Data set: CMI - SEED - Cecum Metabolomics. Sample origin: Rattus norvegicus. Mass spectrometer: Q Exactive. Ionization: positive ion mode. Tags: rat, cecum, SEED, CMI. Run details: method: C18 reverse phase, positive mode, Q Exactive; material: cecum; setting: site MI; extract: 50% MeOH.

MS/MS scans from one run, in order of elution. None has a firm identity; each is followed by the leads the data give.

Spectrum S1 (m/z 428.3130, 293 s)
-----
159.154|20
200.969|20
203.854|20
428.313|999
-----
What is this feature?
Ion formula probably C25H43NNaO3+. Another ion of the same compound would help confirm this.

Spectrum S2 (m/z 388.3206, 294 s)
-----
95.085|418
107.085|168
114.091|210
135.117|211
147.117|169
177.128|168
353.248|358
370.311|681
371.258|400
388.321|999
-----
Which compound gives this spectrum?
Likely formula C25H41NO2 ([M+H]+, ion C25H42NO2+). Likely class: Steroids and steroid derivatives. Confidence 0.76.
Peak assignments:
95.085 C7H11+
107.085 C8H11+
114.091 C6H12NO+
135.117 C10H15+
147.117 C11H15+
177.128 C12H17O+
370.311 C25H40NO+ loss of H2O
388.321 C25H42NO2+ (precursor)
Chance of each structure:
CNC(=O)CCC(C)C1CCC2C3CC=C4CC(O)CCC4(C)C3CCC12C as [M+H]+ 0.45
CN(C)C(=O)CCCC1CCC2C3CC=C4CC(O)CCC4(C)C3CCC12C as [M+H]+ 0.06
CNC1CCC2(C)C(C1)CC(O)C1C2CCC2(C)C(C(C)CCC(=O)O)CCC12 as [M+H-H2O]+ 0.04
CC(CC(=O)N(C)C)C1CCC2C3C(O)CC4CC(O)CCC4(C)C3CCC12C as [M+H-H2O]+ (in silico) 0.04
other 0.41

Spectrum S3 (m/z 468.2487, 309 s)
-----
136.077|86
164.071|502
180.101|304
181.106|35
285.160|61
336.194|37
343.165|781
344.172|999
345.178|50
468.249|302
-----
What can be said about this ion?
Formula candidates: C26H34N3O5+ (score 0.80, explains 88%). The first would be C26H33N3O5 as [M+H]+. Assuming C26H34N3O5+: fragments: 343.165 C19H23N2O4+, 285.160 C17H21N2O2+, 180.101 C10H14NO2+, 164.071 C9H10NO2+, 136.077 C8H10NO+. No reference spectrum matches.

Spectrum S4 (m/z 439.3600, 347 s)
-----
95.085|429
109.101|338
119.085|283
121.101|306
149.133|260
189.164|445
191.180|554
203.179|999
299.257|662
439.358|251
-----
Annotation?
Low-mass fragments fit 149.133 C11H17+, 121.101 C9H13+, 119.085 C9H11+, 109.101 C8H13+, 95.085 C7H11+. No confident formula. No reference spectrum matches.

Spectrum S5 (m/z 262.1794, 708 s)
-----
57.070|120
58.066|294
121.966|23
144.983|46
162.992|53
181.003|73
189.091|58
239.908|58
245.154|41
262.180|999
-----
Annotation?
Likely formula C16H23NO2 ([M+H]+, ion C16H24NO2+). This scan alone may not settle the call. Confidence 0.73.
Peak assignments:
57.070 C4H9+
58.066 C3H8N+
189.091 C12H13O2+ loss of C4H11N
245.154 C16H21O2+ loss of NH3
262.180 C16H24NO2+ (precursor)
Chance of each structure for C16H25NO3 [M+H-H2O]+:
Axomadol, COc1cccc(C2(O)CC(O)CCC2CN(C)C)c1 0.13
other 0.87
